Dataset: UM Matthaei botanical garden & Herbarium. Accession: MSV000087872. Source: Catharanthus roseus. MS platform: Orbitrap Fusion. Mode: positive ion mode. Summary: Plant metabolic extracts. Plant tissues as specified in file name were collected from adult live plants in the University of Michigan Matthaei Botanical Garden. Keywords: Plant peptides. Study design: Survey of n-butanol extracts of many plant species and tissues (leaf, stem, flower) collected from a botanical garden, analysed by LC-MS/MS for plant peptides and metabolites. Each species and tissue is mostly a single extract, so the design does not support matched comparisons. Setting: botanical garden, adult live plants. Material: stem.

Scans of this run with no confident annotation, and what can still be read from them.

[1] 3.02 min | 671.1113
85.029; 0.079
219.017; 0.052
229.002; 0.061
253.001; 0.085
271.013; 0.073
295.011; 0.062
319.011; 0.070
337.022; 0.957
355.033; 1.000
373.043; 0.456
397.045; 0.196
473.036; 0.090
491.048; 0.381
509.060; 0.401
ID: Neutral losses: C6H10O5 to 509.060, C6H12O6 to 491.048. By mass alone: 85.029 C4H5O2+.

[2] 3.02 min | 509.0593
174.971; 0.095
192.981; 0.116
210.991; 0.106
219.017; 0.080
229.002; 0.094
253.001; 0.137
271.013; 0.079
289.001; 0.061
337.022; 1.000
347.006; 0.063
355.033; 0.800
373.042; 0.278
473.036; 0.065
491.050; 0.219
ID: Candidate ion formulas, none certain: C18H21O15S+, score 0.14. Neutral losses: H2O to 491.050.

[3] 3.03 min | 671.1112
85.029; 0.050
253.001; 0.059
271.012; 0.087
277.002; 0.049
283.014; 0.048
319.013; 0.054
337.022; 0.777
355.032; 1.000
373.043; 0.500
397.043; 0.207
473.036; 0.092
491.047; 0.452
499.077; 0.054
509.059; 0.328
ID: Neutral losses: C6H10O5 to 509.059, C6H12O6 to 491.047.

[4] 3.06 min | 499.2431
91.941; 0.038
160.941; 0.039
238.874; 0.036
263.220; 0.044
271.825; 0.060
320.164; 0.735 "C21H22NO2+"
335.349; 0.080
335.390; 0.138
337.191; 0.269 "C21H25N2O2+"
446.670; 0.046
481.234; 0.133 "C27H33N2O6+"
499.243; 1.000 "C27H35N2O7+ precursor"
ID: Ion C27H35N2O7+, likely [M+H]+ of C27H34N2O7; structure open. This scan alone may not settle the call. (p = 0.92)

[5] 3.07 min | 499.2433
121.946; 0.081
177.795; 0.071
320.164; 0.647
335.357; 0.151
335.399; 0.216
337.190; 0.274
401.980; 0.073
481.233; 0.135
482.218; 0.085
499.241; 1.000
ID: Neutral losses: NH3 to 482.218, H2O to 481.233, C6H10O5 to 337.190.

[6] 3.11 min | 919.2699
71.050; 0.055 "C4H7O+"
85.029; 0.125 "C4H5O2+"
129.055; 0.059 "C6H9O3+"
303.049; 1.000 "C15H11O7+"
335.401; 0.063
449.108; 0.031
465.102; 0.425 "C21H21O12+"
ID: [M+H]+ of C39H50O25; a weak lead is CC1OC(OCC2OC(OC3C(Oc4c(-c5ccc(O)c(O)c5)oc5cc(OC6OC(C)C(O)C(O)C6O)cc(O)c5c4=O)OC(CO)C(O)C3O)C(O)C(O)C2O)C(O)C(O)C1O or something close to it. Likely class: Flavonoids. (p = 0.53).
Chance of each structure for C39H50O25 [M+H]+: 24% CC1OC(OCC2OC(Oc3c(-c4ccc(O)c(O)c4)oc4cc(OC5OC(CO)C(O)C(O)C5O)cc(O)c4c3=O)C(OC3OC(C)C(O)C(O)C3O)C(O)C2O)C(O)C(O)C1O | 14% Quercetin 3-(glucosyl-(1->4)-rhamnoside) 7-rutinoside, CC1OC(OCC2OC(Oc3cc(O)c4c(=O)c(OC5OC(C)C(OC6OC(CO)C(O)C(O)C6O)C(O)C5O)c(-c5ccc(O)c(O)c5)oc4c3)C(O)C(O)C2O)C(O)C(O)C1O | 6% CC1OC(OCC2OC(OC3C(Oc4c(-c5ccc(O)c(O)c5)oc5cc(OC6OC(C)C(O)C(O)C6O)cc(O)c5c4=O)OC(CO)C(O)C3O)C(O)C(O)C2O)C(O)C(O)C1O | 56% something else

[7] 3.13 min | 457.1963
135.104; 0.034
162.091; 0.035 "C10H12NO+"
190.086; 0.609 "C11H12NO2+"
191.093; 0.057
271.848; 0.026
297.158; 0.109 "C15H23NO5+•"
335.408; 0.088
337.155; 0.031 "C20H21N2O3+"
369.179; 0.034
397.174; 0.174 "C22H25N2O5+"
415.186; 0.030 "C22H27N2O6+"
424.176; 0.038
429.201; 0.049 "C23H29N2O6+"
457.196; 1.000 "C24H29N2O7+ precursor"
ID: Ion C24H29N2O7+, likely [M+H]+ of C24H28N2O7; structure open. (p = 0.84)

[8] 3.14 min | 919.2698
71.050; 0.056 "C4H7O+"
85.029; 0.122 "C4H5O2+"
129.055; 0.080 "C6H9O3+"
303.049; 1.000 "C15H11O7+"
335.385; 0.094
449.108; 0.031
465.102; 0.469 "C21H21O12+"
670.585; 0.030
746.075; 0.035
ID: [M+H]+ of C39H50O25; a weak lead is CC1OC(OCC2OC(OC3C(Oc4c(-c5ccc(O)c(O)c5)oc5cc(OC6OC(C)C(O)C(O)C6O)cc(O)c5c4=O)OC(CO)C(O)C3O)C(O)C(O)C2O)C(O)C(O)C1O or something close to it. Likely class: Flavonoids. (p = 0.53).
Chance of each structure for C39H50O25 [M+H]+: 24% CC1OC(OCC2OC(Oc3c(-c4ccc(O)c(O)c4)oc4cc(OC5OC(CO)C(O)C(O)C5O)cc(O)c4c3=O)C(OC3OC(C)C(O)C(O)C3O)C(O)C2O)C(O)C(O)C1O | 14% Quercetin 3-(glucosyl-(1->4)-rhamnoside) 7-rutinoside, CC1OC(OCC2OC(Oc3cc(O)c4c(=O)c(OC5OC(C)C(OC6OC(CO)C(O)C(O)C6O)C(O)C5O)c(-c5ccc(O)c(O)c5)oc4c3)C(O)C(O)C2O)C(O)C(O)C1O | 6% CC1OC(OCC2OC(OC3C(Oc4c(-c5ccc(O)c(O)c5)oc5cc(OC6OC(C)C(O)C(O)C6O)cc(O)c5c4=O)OC(CO)C(O)C3O)C(O)C(O)C2O)C(O)C(O)C1O | 56% something else

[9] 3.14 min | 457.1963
135.104; 0.041
190.086; 0.579 "C11H12NO2+"
191.094; 0.044
269.163; 0.026
290.101; 0.028 "C15H16NO5+"
297.158; 0.103 "C15H23NO5+•"
335.367; 0.072
335.408; 0.047
369.180; 0.030 "C21H25N2O4+"
397.175; 0.153 "C22H25N2O5+"
415.185; 0.039 "C22H27N2O6+"
424.174; 0.029
429.201; 0.041 "C23H29N2O6+"
457.195; 1.000 "C24H29N2O7+ precursor"
ID: Ion C24H29N2O7+, likely [M+H]+ of C24H28N2O7; structure open. (p = 0.83)

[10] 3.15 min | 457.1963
135.104; 0.039
162.092; 0.030 "C10H12NO+"
190.086; 0.622 "C11H12NO2+"
191.093; 0.046
290.102; 0.026 "C15H16NO5+"
297.159; 0.086 "C18H21N2O2+"
335.334; 0.097
337.154; 0.040 "C20H21N2O3+"
369.179; 0.059
397.175; 0.136 "C22H25N2O5+"
415.185; 0.036 "C22H27N2O6+"
424.055; 0.034
429.198; 0.040
457.196; 1.000 "C24H29N2O7+ precursor"
ID: Ion C24H29N2O7+, likely [M+H]+ of C24H28N2O7; structure open. (p = 0.84)

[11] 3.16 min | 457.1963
135.104; 0.049
162.090; 0.034
167.093; 0.046
190.086; 0.698 "C11H12NO2+"
191.094; 0.056
297.159; 0.114 "C18H21N2O2+"
337.154; 0.060 "C20H21N2O3+"
367.763; 0.024
368.135; 0.031
369.180; 0.033 "C21H25N2O4+"
397.175; 0.230 "C22H25N2O5+"
415.183; 0.060
429.203; 0.048 "C23H29N2O6+"
457.195; 1.000 "C24H29N2O7+ precursor"
ID: Ion C24H29N2O7+, likely [M+H]+ of C24H28N2O7; structure open. (p = 0.86)

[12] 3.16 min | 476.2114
85.029; 0.055 "C4H5O2+"
116.071; 0.070
194.118; 0.055 "C11H16NO2+"
211.096; 0.259 "C11H15O4+"
212.091; 0.055 "C10H14NO4+"
226.106; 0.065
244.117; 0.060 "C11H18NO5+"
264.123; 0.122 "C14H18NO4+"
282.133; 0.123 "C14H20NO5+"
296.149; 0.390 "C15H22NO5+"
314.123; 0.068 "C14H20NO7+"
314.159; 1.000 "C15H24NO6+"
335.399; 0.075
476.212; 0.917 "C21H34NO11+ precursor"
ID: Best ion formula, uncertain: C21H34NO11+. This scan alone may not settle the call. (p = 0.82)

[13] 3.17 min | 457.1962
135.104; 0.045
162.091; 0.022
167.093; 0.028
190.086; 0.617 "C11H12NO2+"
191.093; 0.048
290.102; 0.021
295.143; 0.023
297.159; 0.076 "C18H21N2O2+"
337.154; 0.056 "C20H21N2O3+"
369.180; 0.038 "C21H25N2O4+"
397.175; 0.160 "C22H25N2O5+"
415.185; 0.054 "C22H27N2O6+"
429.200; 0.034 "C23H29N2O6+"
457.195; 1.000 "C24H29N2O7+ precursor"
ID: Ion C24H29N2O7+, likely [M+H]+ of C24H28N2O7; structure open. (p = 0.86)

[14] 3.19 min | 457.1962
135.104; 0.055
162.091; 0.027 "C10H12NO+"
167.094; 0.027
190.086; 0.653 "C11H12NO2+"
191.093; 0.069
295.142; 0.025
297.160; 0.119 "C18H21N2O2+"
337.155; 0.052 "C20H21N2O3+"
355.167; 0.025
369.180; 0.040 "C21H25N2O4+"
397.174; 0.188 "C22H25N2O5+"
415.184; 0.029
429.201; 0.052 "C23H29N2O6+"
457.196; 1.000 "C24H29N2O7+ precursor"
ID: Ion C24H29N2O7+, likely [M+H]+ of C24H28N2O7; structure open. (p = 0.86)

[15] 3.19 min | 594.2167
87.044; 0.049 "C4H7O2+"
92.934; 0.033
94.940; 0.031
216.065; 0.047 "C12H10NO3+"
276.085; 0.041 "C12H15NNaO5+"
280.189; 0.039 "C14H27NNaO3+"
331.105; 0.069
335.367; 0.071
335.407; 0.101
352.052; 0.041 "C11H14NO12+"
362.123; 0.790
424.190; 0.049
432.164; 0.044 "C20H27NNaO8+"
594.217; 1.000 "C26H37NNaO13+ precursor"
ID: Best ion formula, uncertain: C26H37NNaO13+. This ion alone may not settle the call. (p = 0.83)

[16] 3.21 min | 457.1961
135.104; 0.054
162.091; 0.043 "C10H12NO+"
167.094; 0.040
190.086; 0.674 "C11H12NO2+"
191.094; 0.058
297.160; 0.098 "C18H21N2O2+"
337.153; 0.033 "C20H21N2O3+"
368.135; 0.027
369.180; 0.046 "C21H25N2O4+"
397.175; 0.167 "C22H25N2O5+"
415.184; 0.055
429.202; 0.047 "C23H29N2O6+"
439.189; 0.027 "C24H27N2O6+"
457.196; 1.000 "C24H29N2O7+ precursor"
ID: Ion C24H29N2O7+, likely [M+H]+ of C24H28N2O7; structure open. (p = 0.86)

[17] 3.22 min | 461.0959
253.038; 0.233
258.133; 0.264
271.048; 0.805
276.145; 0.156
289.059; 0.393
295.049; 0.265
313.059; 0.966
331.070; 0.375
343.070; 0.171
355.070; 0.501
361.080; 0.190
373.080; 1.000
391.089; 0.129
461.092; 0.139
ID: Reads as metal adduct ion. (p = 0.74)

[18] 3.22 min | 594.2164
83.069; 0.038
276.086; 0.060 "C14H14NO5+"
331.102; 0.049 "C14H19O9+"
335.368; 0.099
335.408; 0.138
362.123; 0.604
432.166; 0.083 "C22H26NO8+"
594.217; 1.000 "C26H37NNaO13+ precursor"
ID: Best ion formula, uncertain: C26H37NNaO13+. This ion alone may not settle the call. (p = 0.89)

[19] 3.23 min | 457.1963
135.104; 0.060
167.093; 0.038
190.086; 0.664 "C11H12NO2+"
191.093; 0.065
297.159; 0.094 "C18H21N2O2+"
335.363; 0.031
335.404; 0.043
337.154; 0.040 "C20H21N2O3+"
368.135; 0.035
369.179; 0.055
397.175; 0.209 "C22H25N2O5+"
415.184; 0.040
429.201; 0.061 "C23H29N2O6+"
457.196; 1.000 "C24H29N2O7+ precursor"
ID: Ion C24H29N2O7+, likely [M+H]+ of C24H28N2O7; structure open. (p = 0.85)

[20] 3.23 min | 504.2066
116.071; 0.119 "C5H10NO2+"
165.054; 0.421 "C9H9O3+"
222.076; 0.212 "C11H12NO4+"
222.112; 0.960 "C12H16NO3+"
240.086; 0.192 "C11H14NO5+"
256.117; 0.316 "C12H18NO5+"
284.113; 0.180 "C13H18NO6+"
292.116; 0.373
310.128; 0.239 "C15H20NO6+"
324.144; 0.860 "C16H22NO6+"
335.350; 0.157
335.390; 0.181
342.153; 1.000 "C16H24NO7+"
504.200; 0.348
ID: Ion C22H34NO12+, likely [M+H]+ of C22H33NO12; structure open. (p = 0.83)

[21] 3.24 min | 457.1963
135.104; 0.036
162.091; 0.027 "C10H12NO+"
167.094; 0.026
190.086; 0.605 "C11H12NO2+"
191.094; 0.062 "C11H13NO2+•"
290.102; 0.029 "C15H16NO5+"
297.159; 0.098 "C18H21N2O2+"
335.382; 0.034
337.153; 0.044
369.180; 0.043 "C21H25N2O4+"
397.176; 0.154 "C22H25N2O5+"
415.186; 0.047 "C22H27N2O6+"
429.202; 0.043 "C23H29N2O6+"
457.196; 1.000 "C24H29N2O7+ precursor"
ID: Ion C24H29N2O7+, likely [M+H]+ of C24H28N2O7; structure open. (p = 0.85)

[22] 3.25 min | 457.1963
135.104; 0.058
162.091; 0.057 "C10H12NO+"
167.094; 0.030
190.086; 0.659 "C11H12NO2+"
191.094; 0.065
297.158; 0.101 "C15H23NO5+•"
309.157; 0.030
337.152; 0.037
368.134; 0.037
369.178; 0.037
397.175; 0.195 "C22H25N2O5+"
415.185; 0.047 "C22H27N2O6+"
429.202; 0.042 "C23H29N2O6+"
457.196; 1.000 "C24H29N2O7+ precursor"
ID: Ion C24H29N2O7+, likely [M+H]+ of C24H28N2O7; structure open. (p = 0.86)

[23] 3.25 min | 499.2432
82.905; 0.037
185.124; 0.034
308.165; 0.045 "C20H22NO2+"
317.663; 0.035
320.164; 1.000 "C21H22NO2+"
335.354; 0.059
335.392; 0.092
337.190; 0.327 "C21H25N2O2+"
424.154; 0.039
499.243; 0.501 "C27H35N2O7+ precursor"
ID: Best ion formula, uncertain: C27H35N2O7+. (p = 0.57)

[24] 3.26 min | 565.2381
144.080; 0.079 "C10H10N+"
160.075; 0.081 "C10H10NO+"
165.055; 0.102 "C9H9O3+"
265.097; 0.170 "C16H13N2O2+"
265.132; 0.128 "C14H19NO4+•"
297.123; 0.241 "C17H17N2O3+"
335.138; 0.107 "C17H21NO6+•"
335.371; 0.203
335.410; 0.093
367.164; 0.753 "C21H23N2O4+"
385.174; 0.220 "C21H25N2O5+"
424.180; 0.089 "C17H30NO11+"
529.217; 1.000 "C27H33N2O9+"
547.226; 0.443 "C27H35N2O10+"
ID: Best ion formula, uncertain: C27H37N2O11+. (p = 0.71)

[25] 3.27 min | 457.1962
135.104; 0.055
162.091; 0.033 "C10H12NO+"
167.094; 0.042
190.086; 0.596 "C11H12NO2+"
191.094; 0.061 "C11H13NO2+•"
295.144; 0.028 "C18H19N2O2+"
297.159; 0.090 "C18H21N2O2+"
337.154; 0.050 "C20H21N2O3+"
368.137; 0.024
369.180; 0.051 "C21H25N2O4+"
397.175; 0.193 "C22H25N2O5+"
415.187; 0.051 "C22H27N2O6+"
429.200; 0.048 "C23H29N2O6+"
457.196; 1.000 "C24H29N2O7+ precursor"
ID: Ion C24H29N2O7+, likely [M+H]+ of C24H28N2O7; structure open. (p = 0.86)

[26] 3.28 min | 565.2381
144.081; 0.074 "C10H10N+"
160.076; 0.062 "C10H10NO+"
164.949; 0.048
165.054; 0.059 "C9H9O3+"
203.890; 0.051
265.097; 0.135 "C16H13N2O2+"
265.134; 0.119 "C17H17N2O+"
283.108; 0.066 "C16H15N2O3+"
297.123; 0.153 "C17H17N2O3+"
349.152; 0.079
367.165; 0.783 "C21H23N2O4+"
385.176; 0.157 "C21H25N2O5+"
529.218; 1.000 "C27H33N2O9+"
547.228; 0.548 "C27H35N2O10+"
ID: Best ion formula, uncertain: C27H37N2O11+. (p = 0.71)

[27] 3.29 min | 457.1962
135.104; 0.053
162.092; 0.044 "C10H12NO+"
167.094; 0.037
190.086; 0.619 "C11H12NO2+"
191.093; 0.056
297.160; 0.120 "C18H21N2O2+"
335.383; 0.031
337.155; 0.048 "C20H21N2O3+"
368.135; 0.030
369.179; 0.042
397.175; 0.196 "C22H25N2O5+"
415.186; 0.033 "C22H27N2O6+"
429.201; 0.052 "C23H29N2O6+"
457.196; 1.000 "C24H29N2O7+ precursor"
ID: Ion C24H29N2O7+, likely [M+H]+ of C24H28N2O7; structure open. (p = 0.86)

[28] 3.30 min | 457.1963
135.104; 0.057
162.091; 0.033 "C10H12NO+"
167.094; 0.046
190.086; 0.622 "C11H12NO2+"
191.094; 0.069 "C11H13NO2+•"
230.081; 0.024
297.159; 0.119 "C18H21N2O2+"
337.153; 0.047 "C20H21N2O3+"
368.135; 0.030
369.181; 0.041 "C21H25N2O4+"
397.175; 0.188 "C22H25N2O5+"
415.185; 0.045 "C22H27N2O6+"
429.203; 0.062 "C23H29N2O6+"
457.196; 1.000 "C24H29N2O7+ precursor"
ID: Ion C24H29N2O7+, likely [M+H]+ of C24H28N2O7; structure open. (p = 0.86)

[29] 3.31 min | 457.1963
135.104; 0.055
162.091; 0.032 "C10H12NO+"
167.094; 0.043
190.086; 0.641 "C11H12NO2+"
191.094; 0.055
290.102; 0.030 "C15H16NO5+"
297.159; 0.103 "C18H21N2O2+"
337.154; 0.044 "C20H21N2O3+"
368.137; 0.029
369.179; 0.044
397.175; 0.222 "C22H25N2O5+"
415.184; 0.053
429.201; 0.048 "C23H29N2O6+"
457.195; 1.000 "C24H29N2O7+ precursor"
ID: Ion C24H29N2O7+, likely [M+H]+ of C24H28N2O7; structure open. (p = 0.86)
